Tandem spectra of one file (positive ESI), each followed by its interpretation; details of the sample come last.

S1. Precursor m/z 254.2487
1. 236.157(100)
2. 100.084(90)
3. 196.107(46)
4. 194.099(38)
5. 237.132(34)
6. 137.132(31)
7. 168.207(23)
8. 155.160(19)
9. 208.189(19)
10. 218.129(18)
Tentative composition C16H32NO+. Some main peaks are unassigned, so the spectrum may be mixed. Eluted at 2003 s.

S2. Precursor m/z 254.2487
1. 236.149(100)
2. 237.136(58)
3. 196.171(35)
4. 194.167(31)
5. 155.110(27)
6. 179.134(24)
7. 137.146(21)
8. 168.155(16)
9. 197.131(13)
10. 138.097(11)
Tentative composition C16H32NO+. Some main peaks are unassigned, so the spectrum may be mixed. Eluted at 2012 s.

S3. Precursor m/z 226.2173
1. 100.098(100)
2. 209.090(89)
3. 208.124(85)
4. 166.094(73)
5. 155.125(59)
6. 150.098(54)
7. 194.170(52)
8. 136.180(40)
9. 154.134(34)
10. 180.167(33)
Tentative composition C14H28NO+. A better scan would help confirm this. Some main peaks are unassigned, so the spectrum may be mixed. Eluted at 2008 s.

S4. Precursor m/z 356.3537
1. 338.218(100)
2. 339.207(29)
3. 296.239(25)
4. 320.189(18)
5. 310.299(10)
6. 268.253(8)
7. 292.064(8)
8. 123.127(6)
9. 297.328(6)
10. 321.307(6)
Tentative composition C22H46NO2+. Some main peaks are unassigned, so the spectrum may be mixed. Eluted at 2006 s.

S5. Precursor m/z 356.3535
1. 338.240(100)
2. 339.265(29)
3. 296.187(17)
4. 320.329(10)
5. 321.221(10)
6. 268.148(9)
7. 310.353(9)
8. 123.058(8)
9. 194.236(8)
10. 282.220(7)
Tentative composition C22H46NO2+. Some main peaks are unassigned, so the spectrum may be mixed. Eluted at 1998 s.

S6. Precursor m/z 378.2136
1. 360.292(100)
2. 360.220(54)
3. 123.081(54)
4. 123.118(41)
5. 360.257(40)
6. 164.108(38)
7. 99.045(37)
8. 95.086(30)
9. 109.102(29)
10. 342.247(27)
Tentative composition C17H32NO8+. This spectrum alone may not be enough to confirm it. Eluted at 2019 s.

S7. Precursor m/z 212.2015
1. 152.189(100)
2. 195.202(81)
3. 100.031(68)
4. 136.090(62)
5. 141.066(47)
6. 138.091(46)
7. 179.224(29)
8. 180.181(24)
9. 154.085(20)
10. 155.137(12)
Tentative composition C13H26NO+. Some main peaks are unassigned, so the spectrum may be mixed. Eluted at 1999 s.

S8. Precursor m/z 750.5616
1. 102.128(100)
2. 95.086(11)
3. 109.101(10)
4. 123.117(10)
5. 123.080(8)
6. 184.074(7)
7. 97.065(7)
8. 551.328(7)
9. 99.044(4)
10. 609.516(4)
Low-mass fragments fit 123.117 C9H15+, 109.101 C8H13+, 102.128 C6H16N+, 95.086 C7H11+. Eluted at 2009 s.

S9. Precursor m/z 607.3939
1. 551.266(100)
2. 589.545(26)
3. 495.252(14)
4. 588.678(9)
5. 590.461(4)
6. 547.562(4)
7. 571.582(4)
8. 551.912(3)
Tentative composition C38H56O4P+. A better scan would help confirm this. Some main peaks are unassigned, so the spectrum may be mixed. Eluted at 2015 s.

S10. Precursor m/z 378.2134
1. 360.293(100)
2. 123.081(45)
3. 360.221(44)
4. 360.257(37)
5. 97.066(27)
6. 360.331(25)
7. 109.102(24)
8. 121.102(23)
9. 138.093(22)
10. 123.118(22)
Tentative composition C17H32NO8+. This spectrum alone may not be enough to confirm it. Eluted at 2002 s.

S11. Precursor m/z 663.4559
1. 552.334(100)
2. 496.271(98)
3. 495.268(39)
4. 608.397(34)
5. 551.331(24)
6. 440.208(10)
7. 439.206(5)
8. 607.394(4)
[M+H]+ of C42H63O4P, probably Tris(2,4-di-tert-butylphenyl)phosphate, CC(C)(C)c1ccc(OP(=O)(Oc2ccc(C(C)(C)C)cc2C(C)(C)C)Oc2ccc(C(C)(C)C)cc2C(C)(C)C)c(C(C)(C)C)c1. Eluted at 2000 s.

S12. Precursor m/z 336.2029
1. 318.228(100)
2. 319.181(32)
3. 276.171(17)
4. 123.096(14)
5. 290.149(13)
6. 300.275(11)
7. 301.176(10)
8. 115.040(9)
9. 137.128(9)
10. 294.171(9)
Low-mass fragments fit 115.040 C5H7O3+. Eluted at 2022 s.

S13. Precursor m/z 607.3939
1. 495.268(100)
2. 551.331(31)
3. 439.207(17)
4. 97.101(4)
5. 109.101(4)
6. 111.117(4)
Ion C38H56O4P+, likely [M+H]+ of C38H55O4P; structure open. (p = 0.84). Eluted at 2015 s.
Peaks:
- m/z 551.331 C34H48O4P+ (C4H8 lost)
- m/z 495.268 C30H40O4P+ (C8H16 lost)
- m/z 439.207 C26H32O4P+ (C12H24 lost)
- m/z 109.101 C8H13+
- m/z 97.101 C7H13+
Ranked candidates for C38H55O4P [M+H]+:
- CC(C)(C)c1ccc(OP(=O)(Oc2ccc(C(C)(C)C)cc2C(C)(C)C)Oc2ccc(C(C)(C)C)cc2C(C)(C)C)cc1 (in silico) 16%
- (2-tert-butylphenyl) bis(2,4-ditert-butylphenyl) phosphate, CC(C)(C)c1ccc(OP(=O)(Oc2ccccc2C(C)(C)C)Oc2ccc(C(C)(C)C)cc2C(C)(C)C)c(C(C)(C)C)c1 4%
- something else 80%

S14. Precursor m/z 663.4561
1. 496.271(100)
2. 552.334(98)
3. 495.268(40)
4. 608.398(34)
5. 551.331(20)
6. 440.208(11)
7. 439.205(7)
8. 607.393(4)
[M+H]+ of C42H63O4P, probably Tris(2,4-di-tert-butylphenyl)phosphate, CC(C)(C)c1ccc(OP(=O)(Oc2ccc(C(C)(C)C)cc2C(C)(C)C)Oc2ccc(C(C)(C)C)cc2C(C)(C)C)c(C(C)(C)C)c1. Eluted at 2017 s.

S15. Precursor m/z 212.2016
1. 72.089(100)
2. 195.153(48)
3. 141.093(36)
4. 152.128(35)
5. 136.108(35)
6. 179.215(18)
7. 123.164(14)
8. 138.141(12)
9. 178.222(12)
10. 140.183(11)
Tentative composition C13H26NO+. Some main peaks are unassigned, so the spectrum may be mixed. Eluted at 2007 s.

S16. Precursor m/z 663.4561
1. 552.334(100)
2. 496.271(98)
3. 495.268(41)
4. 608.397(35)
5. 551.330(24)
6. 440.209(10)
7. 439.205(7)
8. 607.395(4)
[M+H]+ of C42H63O4P, probably Tris(2,4-di-tert-butylphenyl)phosphate, CC(C)(C)c1ccc(OP(=O)(Oc2ccc(C(C)(C)C)cc2C(C)(C)C)Oc2ccc(C(C)(C)C)cc2C(C)(C)C)c(C(C)(C)C)c1. Eluted at 2026 s.

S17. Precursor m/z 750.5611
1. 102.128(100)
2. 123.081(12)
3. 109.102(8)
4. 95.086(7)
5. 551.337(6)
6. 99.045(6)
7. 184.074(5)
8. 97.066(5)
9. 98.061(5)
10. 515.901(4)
Low-mass fragments fit 123.081 C8H11O+, 109.102 C8H13+, 102.128 C6H16N+, 99.045 C5H7O2+, 97.066 C6H9O+, 95.086 C7H11+. Eluted at 2001 s.

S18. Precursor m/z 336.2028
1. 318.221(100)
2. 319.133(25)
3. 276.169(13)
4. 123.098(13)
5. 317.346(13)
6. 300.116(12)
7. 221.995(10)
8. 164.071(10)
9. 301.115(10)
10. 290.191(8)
Tentative composition C15H30NO7+. This spectrum alone may not be enough to confirm it. Some main peaks are unassigned, so the spectrum may be mixed. Eluted at 1997 s.

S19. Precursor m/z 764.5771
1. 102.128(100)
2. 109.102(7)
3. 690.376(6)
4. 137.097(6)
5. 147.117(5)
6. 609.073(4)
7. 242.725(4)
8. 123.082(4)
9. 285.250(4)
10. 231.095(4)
Low-mass fragments fit 137.097 C9H13O+, 109.102 C8H13+, 102.128 C6H16N+. Eluted at 2008 s.

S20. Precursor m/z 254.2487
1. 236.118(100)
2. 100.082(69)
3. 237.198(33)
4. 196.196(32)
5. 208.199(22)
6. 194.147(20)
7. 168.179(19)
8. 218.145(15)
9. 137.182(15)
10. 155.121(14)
Tentative composition C16H32NO+. A better scan would help confirm this. Some main peaks are unassigned, so the spectrum may be mixed. Eluted at 2021 s.

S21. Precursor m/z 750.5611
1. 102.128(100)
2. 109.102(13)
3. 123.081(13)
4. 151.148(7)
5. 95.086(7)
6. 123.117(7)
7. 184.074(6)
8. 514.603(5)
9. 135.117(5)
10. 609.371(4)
Low-mass fragments fit 123.117 C9H15+, 109.102 C8H13+, 102.128 C6H16N+, 95.086 C7H11+. Eluted at 2018 s.

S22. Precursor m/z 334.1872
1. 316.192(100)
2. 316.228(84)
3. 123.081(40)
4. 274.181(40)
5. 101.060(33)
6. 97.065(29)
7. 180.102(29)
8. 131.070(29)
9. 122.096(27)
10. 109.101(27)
Tentative composition C15H28NO7+. This spectrum alone may not be enough to confirm it. (p = 0.80). Eluted at 2012 s.
Peaks:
- m/z 180.102 C10H14NO2+ (C5H14O5 lost)
- m/z 131.070 C6H11O3+
- m/z 123.081 C8H11O+
- m/z 109.101 C8H13+
- m/z 101.060 C5H9O2+
- m/z 97.065 C6H9O+

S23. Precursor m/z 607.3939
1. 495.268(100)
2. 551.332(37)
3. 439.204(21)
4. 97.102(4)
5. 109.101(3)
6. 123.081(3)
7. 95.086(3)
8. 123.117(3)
Ion C38H56O4P+, likely [M+H]+ of C38H55O4P; structure open. (p = 0.84). Eluted at 2006 s.
Peaks:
- m/z 551.332 C34H48O4P+ (C4H8 lost)
- m/z 495.268 C30H40O4P+ (C8H16 lost)
- m/z 439.204 C26H32O4P+ (C12H24 lost)
Ranked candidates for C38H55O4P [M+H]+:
- CC(C)(C)c1ccc(OP(=O)(Oc2ccc(C(C)(C)C)cc2C(C)(C)C)Oc2ccc(C(C)(C)C)cc2C(C)(C)C)cc1 (in silico) 16%
- (2-tert-butylphenyl) bis(2,4-ditert-butylphenyl) phosphate, CC(C)(C)c1ccc(OP(=O)(Oc2ccccc2C(C)(C)C)Oc2ccc(C(C)(C)C)cc2C(C)(C)C)c(C(C)(C)C)c1 4%
- something else 80%

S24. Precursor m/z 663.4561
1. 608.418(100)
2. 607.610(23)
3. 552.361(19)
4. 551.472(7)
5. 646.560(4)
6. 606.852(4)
[M+H]+ of C42H63O4P, probably Tris(2,4-di-tert-butylphenyl)phosphate, CC(C)(C)c1ccc(OP(=O)(Oc2ccc(C(C)(C)C)cc2C(C)(C)C)Oc2ccc(C(C)(C)C)cc2C(C)(C)C)c(C(C)(C)C)c1. Likely class: Organic phosphoric acids and derivatives. A better scan would help confirm this. (p = 0.77). Eluted at 2018 s.
Ranked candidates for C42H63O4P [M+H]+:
- Tris(2,4-di-tert-butylphenyl)phosphate, CC(C)(C)c1ccc(OP(=O)(Oc2ccc(C(C)(C)C)cc2C(C)(C)C)Oc2ccc(C(C)(C)C)cc2C(C)(C)C)c(C(C)(C)C)c1 77%
- something else 23%

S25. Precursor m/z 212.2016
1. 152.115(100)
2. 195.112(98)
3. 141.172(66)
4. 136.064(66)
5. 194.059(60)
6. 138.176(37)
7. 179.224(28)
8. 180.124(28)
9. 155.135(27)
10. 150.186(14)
Tentative composition C13H26NO+. Some main peaks are unassigned, so the spectrum may be mixed. Eluted at 2016 s.

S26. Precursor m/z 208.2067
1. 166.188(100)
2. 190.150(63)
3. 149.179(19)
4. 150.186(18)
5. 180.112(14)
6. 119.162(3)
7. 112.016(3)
Tentative composition C14H26N+. Some main peaks are unassigned, so the spectrum may be mixed. Eluted at 2016 s.

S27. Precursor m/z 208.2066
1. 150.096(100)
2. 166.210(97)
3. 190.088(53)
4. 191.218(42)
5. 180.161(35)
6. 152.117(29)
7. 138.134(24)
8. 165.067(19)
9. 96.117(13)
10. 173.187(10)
Tentative composition C14H26N+. Some main peaks are unassigned, so the spectrum may be mixed. Eluted at 1999 s.

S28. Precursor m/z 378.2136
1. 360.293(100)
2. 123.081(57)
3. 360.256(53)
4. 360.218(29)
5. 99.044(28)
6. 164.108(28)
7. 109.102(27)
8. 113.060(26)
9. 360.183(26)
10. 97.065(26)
Tentative composition C17H32NO8+. This spectrum alone may not be enough to confirm it. (p = 0.61). Eluted at 2011 s.
Peaks:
- m/z 164.108 C10H14NO+
- m/z 123.081 C8H11O+
- m/z 113.060 C6H9O2+
- m/z 109.102 C8H13+
- m/z 99.044 C5H7O2+
- m/z 97.065 C6H9O+

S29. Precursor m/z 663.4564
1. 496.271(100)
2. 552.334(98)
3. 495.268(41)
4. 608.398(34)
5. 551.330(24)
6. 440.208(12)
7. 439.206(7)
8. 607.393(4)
[M+H]+ of C42H63O4P, probably Tris(2,4-di-tert-butylphenyl)phosphate, CC(C)(C)c1ccc(OP(=O)(Oc2ccc(C(C)(C)C)cc2C(C)(C)C)Oc2ccc(C(C)(C)C)cc2C(C)(C)C)c(C(C)(C)C)c1. Eluted at 2009 s.

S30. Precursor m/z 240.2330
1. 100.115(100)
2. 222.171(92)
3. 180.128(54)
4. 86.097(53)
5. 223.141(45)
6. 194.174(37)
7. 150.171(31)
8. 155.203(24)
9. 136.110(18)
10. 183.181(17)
Tentative composition C15H30NO+. Some main peaks are unassigned, so the spectrum may be mixed. Eluted at 2018 s.

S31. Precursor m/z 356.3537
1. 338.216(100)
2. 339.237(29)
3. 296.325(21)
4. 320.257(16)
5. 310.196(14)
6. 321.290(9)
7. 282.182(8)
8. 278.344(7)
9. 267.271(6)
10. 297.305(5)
Tentative composition C22H46NO2+. Some main peaks are unassigned, so the spectrum may be mixed. Eluted at 2023 s.

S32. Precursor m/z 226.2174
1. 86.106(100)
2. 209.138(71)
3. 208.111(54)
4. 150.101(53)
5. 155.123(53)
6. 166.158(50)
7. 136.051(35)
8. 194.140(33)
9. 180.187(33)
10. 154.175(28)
Tentative composition C14H28NO+. A better scan would help confirm this. Some main peaks are unassigned, so the spectrum may be mixed. Eluted at 2016 s.

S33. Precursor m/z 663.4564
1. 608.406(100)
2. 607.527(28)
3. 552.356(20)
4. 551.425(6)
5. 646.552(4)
Composition C42H64O4P+; not identified further. A better scan would help confirm this. Some main peaks are unassigned, so the spectrum may be mixed. Eluted at 2009 s.

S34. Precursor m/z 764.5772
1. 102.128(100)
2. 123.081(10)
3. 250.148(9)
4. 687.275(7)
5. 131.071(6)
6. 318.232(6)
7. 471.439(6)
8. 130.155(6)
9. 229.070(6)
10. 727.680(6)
Low-mass fragments fit 102.128 C6H16N+. Eluted at 2016 s.

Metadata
Sample origin: Homo sapiens
Mass spectrometer: LTQ Orbitrap Velos
Run details: material: cells; treatment: mock infection; strain: HEK293T-ACE2; time: 24 h
Title: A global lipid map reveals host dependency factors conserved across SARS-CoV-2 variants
